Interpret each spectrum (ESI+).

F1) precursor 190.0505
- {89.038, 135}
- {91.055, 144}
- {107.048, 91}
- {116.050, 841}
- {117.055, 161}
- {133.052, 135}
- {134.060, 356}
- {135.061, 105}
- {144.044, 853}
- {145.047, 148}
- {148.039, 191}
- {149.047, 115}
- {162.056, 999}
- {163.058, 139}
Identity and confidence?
Likely metal adduct ion. (p = 0.68). tR 1.6 min.

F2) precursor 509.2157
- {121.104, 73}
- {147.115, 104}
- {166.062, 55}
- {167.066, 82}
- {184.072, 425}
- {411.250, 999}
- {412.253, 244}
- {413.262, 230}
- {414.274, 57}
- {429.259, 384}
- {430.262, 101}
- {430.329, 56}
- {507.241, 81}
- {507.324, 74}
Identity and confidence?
Neutral losses: SO3 to 429.259. Formula: undetermined. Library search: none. tR 4.5 min.

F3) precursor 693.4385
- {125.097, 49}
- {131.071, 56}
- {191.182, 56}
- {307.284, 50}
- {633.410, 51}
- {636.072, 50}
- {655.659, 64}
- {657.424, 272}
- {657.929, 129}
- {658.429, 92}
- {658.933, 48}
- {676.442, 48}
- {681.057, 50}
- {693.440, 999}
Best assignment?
Formula: undetermined. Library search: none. tR 7.6 min.

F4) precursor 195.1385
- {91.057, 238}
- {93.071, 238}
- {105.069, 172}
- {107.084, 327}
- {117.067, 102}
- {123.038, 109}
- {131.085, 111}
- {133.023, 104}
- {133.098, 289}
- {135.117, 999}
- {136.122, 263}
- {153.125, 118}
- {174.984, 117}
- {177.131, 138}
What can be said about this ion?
Neutral losses: C2H4O2 to 135.117. Fragments: 135.117 C10H15+, 131.085 C10H11+, 105.069 C8H9+, 93.071 C7H9+. Ion C12H19O2+, likely [M+H]+ of C12H18O2; structure open. Some main peaks are unassigned, so the spectrum may be mixed. tR 3.0 min.

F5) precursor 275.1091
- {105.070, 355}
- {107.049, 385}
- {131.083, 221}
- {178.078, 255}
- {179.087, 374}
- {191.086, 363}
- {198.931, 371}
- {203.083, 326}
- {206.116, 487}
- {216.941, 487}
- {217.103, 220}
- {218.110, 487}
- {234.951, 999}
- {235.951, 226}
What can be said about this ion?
By mass alone: 105.070 C8H9+. Formula: undetermined. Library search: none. tR 1.1 min.

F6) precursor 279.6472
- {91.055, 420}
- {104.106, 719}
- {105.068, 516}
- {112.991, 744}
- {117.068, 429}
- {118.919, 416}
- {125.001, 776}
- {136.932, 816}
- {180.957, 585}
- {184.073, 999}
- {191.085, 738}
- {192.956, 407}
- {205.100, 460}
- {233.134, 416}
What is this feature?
Formula: undetermined. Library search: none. tR 6.4 min.

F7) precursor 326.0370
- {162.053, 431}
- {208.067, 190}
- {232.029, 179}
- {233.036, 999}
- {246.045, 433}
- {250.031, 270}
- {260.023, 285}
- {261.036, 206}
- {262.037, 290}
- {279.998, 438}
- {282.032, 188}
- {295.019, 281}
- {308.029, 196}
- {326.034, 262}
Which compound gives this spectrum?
[M+H]+ of C11H11N5O3S2, probably Urothion, CSc1c(C(O)CO)sc2nc3nc(N)[nH]c(=O)c3nc12. Class: Pteridines and derivatives. (p = 0.83). tR 1.5 min.
Candidates for C11H11N5O3S2 [M+H]+, with the chance of each: 83% Urothion, CSc1c(C(O)CO)sc2nc3nc(N)[nH]c(=O)c3nc12 | 17% something else

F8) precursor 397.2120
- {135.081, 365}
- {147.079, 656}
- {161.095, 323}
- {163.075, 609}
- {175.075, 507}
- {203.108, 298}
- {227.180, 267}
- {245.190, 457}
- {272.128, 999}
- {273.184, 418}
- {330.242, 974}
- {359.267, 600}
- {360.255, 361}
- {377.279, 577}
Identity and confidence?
Ion C23H29N2O4+, likely [M+H]+ of C23H28N2O4; structure open. A better scan would help confirm this. (p = 0.70). tR 4.8 min.

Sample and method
Organism or sample type: Mus musculus
Acquired on: maXis
Time: day after treatment: d18
Treatment: 6SL in drinking water
Material: feces
Method: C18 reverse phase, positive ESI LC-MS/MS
Treatment stage: Post-treatment
Keywords: Metabolomics
